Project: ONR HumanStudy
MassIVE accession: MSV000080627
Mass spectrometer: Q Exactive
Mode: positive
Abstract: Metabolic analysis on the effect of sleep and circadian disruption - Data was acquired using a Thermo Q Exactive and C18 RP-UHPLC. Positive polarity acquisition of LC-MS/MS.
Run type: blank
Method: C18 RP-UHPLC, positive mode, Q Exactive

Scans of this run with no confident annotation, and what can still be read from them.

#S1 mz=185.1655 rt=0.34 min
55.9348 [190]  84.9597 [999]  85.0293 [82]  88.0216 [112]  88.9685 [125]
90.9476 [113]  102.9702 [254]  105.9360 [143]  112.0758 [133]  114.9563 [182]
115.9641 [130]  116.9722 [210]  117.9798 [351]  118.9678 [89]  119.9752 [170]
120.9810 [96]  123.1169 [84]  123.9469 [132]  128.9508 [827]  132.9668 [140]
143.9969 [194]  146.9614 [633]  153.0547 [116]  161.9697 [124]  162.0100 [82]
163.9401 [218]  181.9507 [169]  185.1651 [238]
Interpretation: Ion formula probably C10H21N2O+. The call may need more than this one scan. Some main peaks are unassigned, so the spectrum may be mixed.

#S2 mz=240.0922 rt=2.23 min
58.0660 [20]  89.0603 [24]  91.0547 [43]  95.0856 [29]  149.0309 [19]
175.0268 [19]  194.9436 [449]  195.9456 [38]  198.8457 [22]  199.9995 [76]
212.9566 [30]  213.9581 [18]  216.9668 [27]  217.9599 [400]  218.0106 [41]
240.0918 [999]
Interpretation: Ion formula probably C10H16NaO5+. What was isolated is the M+1 isotope of that ion.

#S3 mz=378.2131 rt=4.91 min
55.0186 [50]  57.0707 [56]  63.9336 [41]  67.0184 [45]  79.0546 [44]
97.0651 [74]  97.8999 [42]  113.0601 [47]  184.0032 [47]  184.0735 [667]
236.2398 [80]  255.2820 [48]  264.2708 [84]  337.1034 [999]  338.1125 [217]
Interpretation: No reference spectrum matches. No confident formula.

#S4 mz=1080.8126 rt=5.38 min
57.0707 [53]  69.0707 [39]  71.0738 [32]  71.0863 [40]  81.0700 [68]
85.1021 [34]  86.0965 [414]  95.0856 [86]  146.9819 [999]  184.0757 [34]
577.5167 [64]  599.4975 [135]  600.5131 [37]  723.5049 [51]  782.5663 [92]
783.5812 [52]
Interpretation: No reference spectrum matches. No confident formula.

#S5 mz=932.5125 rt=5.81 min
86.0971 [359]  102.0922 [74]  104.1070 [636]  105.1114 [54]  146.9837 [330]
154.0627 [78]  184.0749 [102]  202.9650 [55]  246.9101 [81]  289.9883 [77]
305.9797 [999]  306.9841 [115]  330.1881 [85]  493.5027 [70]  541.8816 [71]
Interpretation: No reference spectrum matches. No confident formula.

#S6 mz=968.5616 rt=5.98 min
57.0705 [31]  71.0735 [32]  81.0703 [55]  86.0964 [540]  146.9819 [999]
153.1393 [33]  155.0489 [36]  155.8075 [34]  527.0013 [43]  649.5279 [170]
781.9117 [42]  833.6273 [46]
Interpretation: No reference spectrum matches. No confident formula.

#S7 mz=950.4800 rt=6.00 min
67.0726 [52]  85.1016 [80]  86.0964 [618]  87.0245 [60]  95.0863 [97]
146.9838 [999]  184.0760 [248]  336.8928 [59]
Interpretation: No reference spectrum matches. No confident formula.

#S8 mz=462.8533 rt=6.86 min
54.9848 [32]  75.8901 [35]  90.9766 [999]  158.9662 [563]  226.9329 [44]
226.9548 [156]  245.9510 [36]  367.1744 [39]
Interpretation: Probably not a sample metabolite as such: salt cluster ion, C4H8O10Cl2Na6K+. Confidence 0.87.

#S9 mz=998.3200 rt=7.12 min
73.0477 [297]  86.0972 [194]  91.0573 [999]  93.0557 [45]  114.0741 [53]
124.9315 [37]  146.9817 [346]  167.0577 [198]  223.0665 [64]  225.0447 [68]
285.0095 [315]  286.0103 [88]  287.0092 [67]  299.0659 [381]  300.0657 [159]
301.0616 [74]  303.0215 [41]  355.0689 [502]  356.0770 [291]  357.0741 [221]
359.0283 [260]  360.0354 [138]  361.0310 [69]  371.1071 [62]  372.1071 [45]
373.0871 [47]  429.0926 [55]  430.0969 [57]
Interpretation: Reads as siloxane background ion. Confidence 0.95.

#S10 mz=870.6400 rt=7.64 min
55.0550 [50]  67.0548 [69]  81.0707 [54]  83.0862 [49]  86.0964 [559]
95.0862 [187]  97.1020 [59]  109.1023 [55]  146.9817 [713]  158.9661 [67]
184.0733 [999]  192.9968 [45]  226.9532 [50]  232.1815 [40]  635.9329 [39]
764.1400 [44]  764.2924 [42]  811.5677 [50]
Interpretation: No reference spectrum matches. No confident formula.

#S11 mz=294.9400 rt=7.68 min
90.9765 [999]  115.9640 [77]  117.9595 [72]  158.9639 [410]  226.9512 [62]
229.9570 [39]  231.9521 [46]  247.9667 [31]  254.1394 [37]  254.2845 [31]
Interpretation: Reads as inorganic or metal-containing ion. Confidence 0.80.
